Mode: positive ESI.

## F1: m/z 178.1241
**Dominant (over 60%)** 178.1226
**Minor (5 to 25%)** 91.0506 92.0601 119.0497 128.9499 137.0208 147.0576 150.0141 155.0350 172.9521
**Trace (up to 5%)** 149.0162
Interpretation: Ion formula probably C11H16NO+. This scan alone may not settle the call. Retention time: 1.4 min.

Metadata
Species: Mus musculus
Acquired on: maXis
Sample: material: small intestine
Title: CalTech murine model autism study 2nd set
